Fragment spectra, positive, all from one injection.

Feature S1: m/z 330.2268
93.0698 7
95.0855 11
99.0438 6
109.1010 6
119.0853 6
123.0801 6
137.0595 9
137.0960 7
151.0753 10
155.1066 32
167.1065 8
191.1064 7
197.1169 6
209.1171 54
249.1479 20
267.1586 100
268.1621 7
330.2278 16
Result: Ion C17H32NO5+, likely [M+NH4]+ of C17H28O5; structure open. (p = 0.84). tR 2.3 min.
Annotated peaks: 93.0698 = C7H9+; 95.0855 = C7H11+; 99.0438 = C5H7O2+; 109.1010 = C8H13+; 119.0853 = C9H11+; 123.0801 = C8H11O+; 137.0595 = C8H9O2+; 137.0960 = C9H13O+; 151.0753 = C9H11O2+; 155.1066 = C9H15O2+; 167.1065 = C10H15O2+; 197.1169 = C11H17O3+; 249.1479 = C15H21O3+ loss of C2H11NO2; 267.1586 = C15H23O4+ loss of C2H9NO; 330.2278 = C17H32NO5+ precursor
Candidates for C17H28O5 [M+NH4]+, with the chance of each: 0.15 Arteether, CCOC1OC2OC3(C)CCC4C(C)CCC(C1C)C24OO3; 0.85 none of these

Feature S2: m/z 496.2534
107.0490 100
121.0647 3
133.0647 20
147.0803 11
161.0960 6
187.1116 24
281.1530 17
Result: [M+NH4]+ of C25H34O9; a weak lead is OCC1OC(OC(CCc2ccc(O)cc2)CC(O)CCc2ccc(O)cc2)C(O)C(O)C1O or something close to it. (p = 0.52). tR 2.4 min.
Annotated peaks: 107.0490 = C7H7O+; 133.0647 = C9H9O+; 147.0803 = C10H11O+; 161.0960 = C11H13O+; 187.1116 = C13H15O+
Candidates for C25H34O9 [M+NH4]+, with the chance of each: 0.52 OCC1OC(OC(CCc2ccc(O)cc2)CC(O)CCc2ccc(O)cc2)C(O)C(O)C1O; 0.06 OCC1OC(OC(CCc2ccc(O)cc2)C(O)CCCc2ccc(O)cc2)C(O)C(O)C1O; 0.42 none of these

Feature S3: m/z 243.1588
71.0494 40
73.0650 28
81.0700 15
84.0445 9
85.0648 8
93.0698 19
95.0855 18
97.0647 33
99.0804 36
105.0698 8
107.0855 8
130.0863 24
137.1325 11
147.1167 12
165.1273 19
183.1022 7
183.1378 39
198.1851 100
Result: Ion C13H23O4+, likely [M+H]+ of C13H22O4; structure open. (p = 0.91). tR 2.4 min.
Annotated peaks: 71.0494 = C4H7O+; 73.0650 = C4H9O+; 81.0700 = C6H9+; 85.0648 = C5H9O+; 93.0698 = C7H9+; 95.0855 = C7H11+; 97.0647 = C6H9O+; 99.0804 = C6H11O+; 105.0698 = C8H9+; 107.0855 = C8H11+; 137.1325 = C10H17+; 147.1167 = C11H15+ loss of C2H8O4; 165.1273 = C11H17O+ loss of C2H6O3; 183.1022 = C10H15O3+ loss of C3H8O; 183.1378 = C11H19O2+ loss of C2H4O2

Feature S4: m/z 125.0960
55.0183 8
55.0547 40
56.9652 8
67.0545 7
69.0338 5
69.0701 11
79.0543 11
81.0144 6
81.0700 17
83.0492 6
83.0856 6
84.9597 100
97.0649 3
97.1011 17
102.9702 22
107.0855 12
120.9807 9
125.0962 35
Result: Ion C8H13O+, likely [M+H]+ of C8H12O; structure open. tR 2.4 min.

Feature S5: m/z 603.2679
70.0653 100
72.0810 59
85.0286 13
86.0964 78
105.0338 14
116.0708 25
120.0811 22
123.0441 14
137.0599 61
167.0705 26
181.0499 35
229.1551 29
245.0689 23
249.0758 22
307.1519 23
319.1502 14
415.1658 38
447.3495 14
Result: Fragments with one fitting formula: 167.0705 C9H11O3+, 137.0599 C8H9O2+, 123.0441 C7H7O2+, 120.0811 C8H10N+, 116.0708 C5H10NO2+, 86.0964 C5H12N+, 85.0286 C4H5O2+, 72.0810 C4H10N+, 70.0653 C4H8N+. Commonly read as 120.0811 (phenylalanine immonium), 86.0964 (leucine or isoleucine immonium), 70.0653 (proline immonium), though other structures fit. No confident formula. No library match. tR 2.4 min.

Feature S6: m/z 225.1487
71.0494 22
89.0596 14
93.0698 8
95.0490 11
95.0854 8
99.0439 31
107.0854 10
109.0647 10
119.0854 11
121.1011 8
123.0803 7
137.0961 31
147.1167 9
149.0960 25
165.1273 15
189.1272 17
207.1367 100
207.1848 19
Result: Ion C13H21O3+, likely [M+H]+ of C13H20O3; structure open. (p = 0.90). tR 2.4 min.
Annotated peaks: 71.0494 = C4H7O+; 93.0698 = C7H9+; 95.0490 = C6H7O+; 95.0854 = C7H11+; 99.0439 = C5H7O2+; 107.0854 = C8H11+; 109.0647 = C7H9O+; 119.0854 = C9H11+; 121.1011 = C9H13+; 123.0803 = C8H11O+; 137.0961 = C9H13O+ loss of C4H8O2; 147.1167 = C11H15+ loss of C2H6O3; 149.0960 = C10H13O+ loss of C3H8O2; 165.1273 = C11H17O+ loss of C2H4O2; 189.1272 = C13H17O+ loss of 2 H2O

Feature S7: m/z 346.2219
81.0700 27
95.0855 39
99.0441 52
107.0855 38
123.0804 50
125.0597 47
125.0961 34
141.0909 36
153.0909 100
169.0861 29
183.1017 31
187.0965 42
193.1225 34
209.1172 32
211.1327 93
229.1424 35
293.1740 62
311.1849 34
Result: Ion C17H32NO6+, likely [M+NH4]+ of C17H28O6; structure open. (p = 0.82). tR 2.4 min.
Annotated peaks: 81.0700 = C6H9+; 95.0855 = C7H11+; 99.0441 = C5H7O2+; 107.0855 = C8H11+; 123.0804 = C8H11O+; 125.0597 = C7H9O2+; 125.0961 = C8H13O+; 141.0909 = C8H13O2+; 153.0909 = C9H13O2+; 169.0861 = C9H13O3+; 183.1017 = C10H15O3+; 187.0965 = C9H15O4+; 211.1327 = C12H19O3+; 229.1424 = C12H21O4+; 293.1740 = C17H25O4+ loss of 2 H2O + NH3; 311.1849 = C17H27O5+ loss of H2O + NH3

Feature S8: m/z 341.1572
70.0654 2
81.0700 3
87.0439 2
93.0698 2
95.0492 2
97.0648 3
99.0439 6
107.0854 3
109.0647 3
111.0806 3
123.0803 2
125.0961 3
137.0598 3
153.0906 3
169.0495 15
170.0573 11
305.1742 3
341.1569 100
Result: Fragments with one fitting formula: 125.0961 C8H13O+, 123.0803 C8H11O+, 111.0806 C7H11O+, 109.0647 C7H9O+, 107.0854 C8H11+, 99.0439 C5H7O2+, 97.0648 C6H9O+, 95.0492 C6H7O+, 93.0698 C7H9+, 87.0439 C4H7O2+, 81.0700 C6H9+, 70.0654 C4H8N+. Commonly read as 70.0654 (proline immonium), though other structures fit. No confident formula. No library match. tR 2.4 min.

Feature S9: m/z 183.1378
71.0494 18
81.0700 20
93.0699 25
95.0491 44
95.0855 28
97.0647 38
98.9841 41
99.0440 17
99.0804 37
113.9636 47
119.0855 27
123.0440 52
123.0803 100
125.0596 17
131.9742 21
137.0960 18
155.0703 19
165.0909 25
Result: Ion C11H19O2+, likely [M+H]+ of C11H18O2; structure open. (p = 0.75). tR 2.4 min.
Annotated peaks: 71.0494 = C4H7O+; 81.0700 = C6H9+; 93.0699 = C7H9+ loss of C4H10O2; 95.0491 = C6H7O+ loss of C5H12O; 95.0855 = C7H11+ loss of C4H8O2; 97.0647 = C6H9O+ loss of C5H10O; 99.0440 = C5H7O2+ loss of C6H12; 99.0804 = C6H11O+ loss of C5H8O; 119.0855 = C9H11+ loss of C2H8O2; 123.0803 = C8H11O+ loss of C3H8O; 125.0596 = C7H9O2+ loss of C4H10; 137.0960 = C9H13O+ loss of C2H6O

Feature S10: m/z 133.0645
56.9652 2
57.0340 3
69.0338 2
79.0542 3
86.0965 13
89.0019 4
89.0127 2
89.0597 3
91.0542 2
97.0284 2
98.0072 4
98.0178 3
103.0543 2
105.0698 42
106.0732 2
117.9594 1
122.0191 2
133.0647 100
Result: Precursor loses CO to 105.0698. Fragments with one fitting formula: 105.0698 C8H9+, 103.0543 C8H7+, 86.0965 C5H12N+, 79.0542 C6H7+, 57.0340 C3H5O+. Commonly read as 86.0965 (leucine or isoleucine immonium), though other structures fit. No confident formula. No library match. tR 2.4 min.

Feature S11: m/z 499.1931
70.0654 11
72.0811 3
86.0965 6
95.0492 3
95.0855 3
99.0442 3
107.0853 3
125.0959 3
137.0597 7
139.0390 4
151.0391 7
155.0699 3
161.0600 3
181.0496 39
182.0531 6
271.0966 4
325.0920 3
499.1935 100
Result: Fragments with one fitting formula: 139.0390 C7H7O3+, 125.0959 C8H13O+, 107.0853 C8H11+, 99.0442 C5H7O2+, 95.0855 C7H11+, 95.0492 C6H7O+, 86.0965 C5H12N+, 72.0811 C4H10N+, 70.0654 C4H8N+. Commonly read as 86.0965 (leucine or isoleucine immonium), 70.0654 (proline immonium), though other structures fit. Formula candidates: C22H31N2O11+, score 0.13. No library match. tR 2.4 min.

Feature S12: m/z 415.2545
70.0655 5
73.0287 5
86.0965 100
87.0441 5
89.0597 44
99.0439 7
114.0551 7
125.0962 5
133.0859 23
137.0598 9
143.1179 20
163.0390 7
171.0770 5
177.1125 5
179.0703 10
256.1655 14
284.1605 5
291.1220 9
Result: Best ion formula, uncertain: C19H35N4O6+. (p = 0.57). tR 2.4 min.
Annotated peaks: 70.0655 = C4H8N+; 73.0287 = C3H5O2+; 86.0965 = C5H12N+; 87.0441 = C4H7O2+; 89.0597 = C4H9O2+; 99.0439 = C5H7O2+; 114.0551 = C5H8NO2+; 125.0962 = C8H13O+; 133.0859 = C6H13O3+; 137.0598 = C8H9O2+; 143.1179 = C7H15N2O+; 163.0390 = C9H7O3+; 171.0770 = C7H11N2O3+; 179.0703 = C10H11O3+; 256.1655 = C12H22N3O3+; 284.1605 = C13H22N3O4+

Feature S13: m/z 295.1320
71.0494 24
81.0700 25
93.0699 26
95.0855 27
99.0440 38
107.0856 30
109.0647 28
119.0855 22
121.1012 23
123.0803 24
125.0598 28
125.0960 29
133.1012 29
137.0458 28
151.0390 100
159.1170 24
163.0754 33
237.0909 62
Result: Ion C19H19O3+, likely [M+H]+ of C19H18O3; structure open. A better scan would help confirm this. (p = 0.82). tR 2.4 min.
Annotated peaks: 71.0494 = C4H7O+; 81.0700 = C6H9+; 93.0699 = C7H9+; 95.0855 = C7H11+; 99.0440 = C5H7O2+; 107.0856 = C8H11+; 109.0647 = C7H9O+; 119.0855 = C9H11+; 121.1012 = C9H13+; 123.0803 = C8H11O+; 125.0598 = C7H9O2+; 125.0960 = C8H13O+; 133.1012 = C10H13+; 151.0390 = C8H7O3+; 159.1170 = C12H15+; 163.0754 = C10H11O2+; 237.0909 = C16H13O2+ loss of C3H6O

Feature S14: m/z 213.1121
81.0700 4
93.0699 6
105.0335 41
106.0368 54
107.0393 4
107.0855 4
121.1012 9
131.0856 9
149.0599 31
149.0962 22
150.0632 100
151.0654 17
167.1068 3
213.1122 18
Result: Ion formula C11H17O4+; adduct and structure open. A better scan would help confirm this. Some main peaks are unassigned, so the spectrum may be mixed. tR 2.5 min.

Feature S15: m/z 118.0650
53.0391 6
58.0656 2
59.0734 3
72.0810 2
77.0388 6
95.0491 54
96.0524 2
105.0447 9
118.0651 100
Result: Best ion formula, uncertain: C8H8N+. tR 2.5 min.

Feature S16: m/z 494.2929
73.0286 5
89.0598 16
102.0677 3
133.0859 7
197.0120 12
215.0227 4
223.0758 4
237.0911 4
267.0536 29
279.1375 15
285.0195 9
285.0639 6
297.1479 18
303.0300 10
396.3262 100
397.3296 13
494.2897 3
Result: Best ion formula, uncertain: C27H44NO5S+. (p = 0.59). tR 2.5 min.
Annotated peaks: 73.0286 = C3H5O2+; 396.3262 = C27H42NO+ loss of H2O4S; 494.2897 = C27H44NO5S+ precursor

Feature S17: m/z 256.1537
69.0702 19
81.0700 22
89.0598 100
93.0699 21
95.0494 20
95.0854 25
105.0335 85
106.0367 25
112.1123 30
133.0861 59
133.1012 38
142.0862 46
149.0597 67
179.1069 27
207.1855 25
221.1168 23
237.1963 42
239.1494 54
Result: Ion formula C13H22NO4+; adduct and structure open. A better scan would help confirm this. (p = 0.97). tR 2.5 min.
Annotated peaks: 69.0702 = C5H9+; 81.0700 = C6H9+; 89.0598 = C4H9O2+; 93.0699 = C7H9+; 95.0494 = C6H7O+; 95.0854 = C7H11+; 105.0335 = C7H5O+; 133.0861 = C6H13O3+; 133.1012 = C10H13+; 179.1069 = C11H15O2+ loss of C2H7NO2; 221.1168 = C13H17O3+ loss of H2O + NH3

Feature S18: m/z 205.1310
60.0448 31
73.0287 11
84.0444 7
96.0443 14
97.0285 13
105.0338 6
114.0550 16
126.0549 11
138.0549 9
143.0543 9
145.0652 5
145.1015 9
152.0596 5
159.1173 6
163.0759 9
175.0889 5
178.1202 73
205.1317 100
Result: Best ion formula, uncertain: C10H18N2NaO+. A better scan would help confirm this. (p = 0.81). tR 2.5 min.
Annotated peaks: 60.0448 = C2H6NO+; 84.0444 = C4H6NO+; 96.0443 = C5H6NO+; 105.0338 = C7H5O+; 178.1202 = C9H17NNaO+ loss of HCN; 205.1317 = C10H18N2NaO+ precursor

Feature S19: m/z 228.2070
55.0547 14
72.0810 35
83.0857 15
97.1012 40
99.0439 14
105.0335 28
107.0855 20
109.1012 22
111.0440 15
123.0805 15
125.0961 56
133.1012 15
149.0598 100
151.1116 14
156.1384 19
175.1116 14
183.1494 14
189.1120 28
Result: Best ion formula, uncertain: C12H26N3O+. A better scan would help confirm this. (p = 0.90). tR 2.5 min.
Annotated peaks: 55.0547 = C4H7+; 72.0810 = C4H10N+; 83.0857 = C6H11+; 97.1012 = C7H13+; 105.0335 = C7H5O+; 107.0855 = C8H11+; 109.1012 = C8H13+; 123.0805 = C8H11O+; 125.0961 = C8H13O+; 156.1384 = C9H18NO+ loss of C3H8N2; 183.1494 = C10H19N2O+ loss of C2H7N

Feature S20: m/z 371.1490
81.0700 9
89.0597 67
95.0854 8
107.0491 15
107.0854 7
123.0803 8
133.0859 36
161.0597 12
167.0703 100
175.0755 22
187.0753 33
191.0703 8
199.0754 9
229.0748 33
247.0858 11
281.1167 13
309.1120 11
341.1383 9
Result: Ion C21H23O6+, likely [M+H]+ of C21H22O6; structure open. (p = 0.90). tR 2.5 min.
Annotated peaks: 81.0700 = C6H9+; 95.0854 = C7H11+; 107.0491 = C7H7O+; 107.0854 = C8H11+; 123.0803 = C8H11O+; 161.0597 = C10H9O2+; 167.0703 = C9H11O3+; 175.0755 = C11H11O2+; 187.0753 = C12H11O2+; 191.0703 = C11H11O3+; 199.0754 = C13H11O2+; 281.1167 = C18H17O3+ loss of C3H6O3; 309.1120 = C19H17O4+ loss of C2H6O2; 341.1383 = C20H21O5+ loss of CH2O

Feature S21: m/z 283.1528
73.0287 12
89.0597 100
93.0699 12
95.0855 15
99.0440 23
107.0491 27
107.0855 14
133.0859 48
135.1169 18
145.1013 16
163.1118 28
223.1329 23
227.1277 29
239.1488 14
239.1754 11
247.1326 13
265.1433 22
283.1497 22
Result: Best ion formula, uncertain: C15H23O5+. (p = 0.86). tR 2.5 min.
Annotated peaks: 73.0287 = C3H5O2+; 89.0597 = C4H9O2+; 93.0699 = C7H9+; 95.0855 = C7H11+; 99.0440 = C5H7O2+; 107.0491 = C7H7O+; 107.0855 = C8H11+; 133.0859 = C6H13O3+; 135.1169 = C10H15+; 145.1013 = C11H13+; 163.1118 = C11H15O+; 223.1329 = C13H19O3+ loss of C2H4O2; 227.1277 = C12H19O4+ loss of C3H4O; 247.1326 = C15H19O3+ loss of 2 H2O; 265.1433 = C15H21O4+ loss of H2O
Candidates for C15H22O5 [M+H]+, with the chance of each: 0.26 artemisinin, CC1CCC2C(C)C(=O)OC3OC4(C)CCC1C32OO4; 0.07 Carabrolactone A, CC1C(=O)OC2CC3(C)OC3CC(O)C3(C)OC3CC21; 0.67 none of these

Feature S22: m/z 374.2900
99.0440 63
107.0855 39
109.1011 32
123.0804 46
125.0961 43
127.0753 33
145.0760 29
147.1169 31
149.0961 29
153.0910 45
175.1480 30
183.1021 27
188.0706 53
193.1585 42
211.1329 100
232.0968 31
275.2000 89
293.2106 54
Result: Best ion formula, uncertain: C20H40NO5+. This spectrum alone may not be enough to confirm it. (p = 0.52). tR 2.5 min.
Annotated peaks: 99.0440 = C5H7O2+; 107.0855 = C8H11+; 109.1011 = C8H13+; 123.0804 = C8H11O+; 125.0961 = C8H13O+; 127.0753 = C7H11O2+; 147.1169 = C11H15+; 149.0961 = C10H13O+; 153.0910 = C9H13O2+; 175.1480 = C13H19+; 183.1021 = C10H15O3+; 193.1585 = C13H21O+; 275.2000 = C18H27O2+ loss of C2H13NO3; 293.2106 = C18H29O3+ loss of C2H11NO2

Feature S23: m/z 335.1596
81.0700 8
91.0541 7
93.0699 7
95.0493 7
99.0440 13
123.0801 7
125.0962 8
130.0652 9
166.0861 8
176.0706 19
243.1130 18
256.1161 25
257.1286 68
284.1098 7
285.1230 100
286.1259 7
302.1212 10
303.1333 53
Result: Ion C17H23N2O5+, likely [M+H]+ of C17H22N2O5; structure open. (p = 0.82). tR 2.5 min.
Annotated peaks: 81.0700 = C6H9+; 91.0541 = C7H7+; 93.0699 = C7H9+; 95.0493 = C6H7O+; 99.0440 = C5H7O2+; 123.0801 = C8H11O+; 125.0962 = C8H13O+; 130.0652 = C9H8N+; 166.0861 = C9H12NO2+; 176.0706 = C10H10NO2+; 243.1130 = C14H15N2O2+ loss of C3H8O3; 257.1286 = C15H17N2O2+ loss of C2H6O3; 285.1230 = C16H17N2O3+ loss of CH6O2; 303.1333 = C16H19N2O4+ loss of CH4O

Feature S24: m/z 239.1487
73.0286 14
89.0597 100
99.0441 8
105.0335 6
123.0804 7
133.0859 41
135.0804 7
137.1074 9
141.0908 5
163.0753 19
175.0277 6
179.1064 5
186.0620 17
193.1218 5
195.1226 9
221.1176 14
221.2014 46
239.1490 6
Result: [M+H]+ of C10H22O6; a weak lead is pentaethylene glycol, OCCOCCOCCOCCOCCO or something close to it. (p = 0.58). tR 2.6 min.
Annotated peaks: 73.0286 = C3H5O2+; 89.0597 = C4H9O2+; 99.0441 = C5H7O2+; 105.0335 = C7H5O+; 123.0804 = C8H11O+; 133.0859 = C6H13O3+; 135.0804 = C9H11O+; 141.0908 = C8H13O2+ loss of C2H10O4; 195.1226 = C8H19O5+ loss of C2H4O; 239.1490 = C10H23O6+ precursor
Candidates for C10H22O6 [M+H]+, with the chance of each: 0.43 pentaethylene glycol, OCCOCCOCCOCCOCCO; 0.57 none of these

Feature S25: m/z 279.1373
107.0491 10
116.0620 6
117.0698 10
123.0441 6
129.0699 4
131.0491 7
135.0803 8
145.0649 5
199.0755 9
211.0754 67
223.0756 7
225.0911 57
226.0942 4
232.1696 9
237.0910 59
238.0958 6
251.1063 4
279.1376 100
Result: [M+H]+ of C19H18O2; a weak lead is Oc1ccc2cc1Oc1ccc(cc1)CCC=CC=CC2 or something close to it. (p = 0.51). tR 2.6 min.
Annotated peaks: 107.0491 = C7H7O+; 117.0698 = C9H9+; 123.0441 = C7H7O2+; 129.0699 = C10H9+; 131.0491 = C9H7O+; 135.0803 = C9H11O+; 145.0649 = C10H9O+; 199.0755 = C13H11O2+ loss of C6H8; 211.0754 = C14H11O2+ loss of C5H8; 223.0756 = C15H11O2+ loss of C4H8; 225.0911 = C15H13O2+ loss of C4H6; 237.0910 = C16H13O2+ loss of C3H6; 251.1063 = C17H15O2+ loss of C2H4; 279.1376 = C19H19O2+ precursor
Candidates for C19H18O2 [M+H]+, with the chance of each: 0.41 Oc1ccc2cc1Oc1ccc(cc1)CCC=CC=CC2; 0.03 Oc1ccc2cc1-c1cc(ccc1O)CCC=CC=CC2; 0.56 none of these

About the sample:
Source given for the study: environmental samples
Acquired on: Q Exactive
Preparation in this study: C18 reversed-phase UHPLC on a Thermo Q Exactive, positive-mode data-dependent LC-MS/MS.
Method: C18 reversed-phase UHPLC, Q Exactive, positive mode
Data set: EMP 500 Metabolomics
Keywords: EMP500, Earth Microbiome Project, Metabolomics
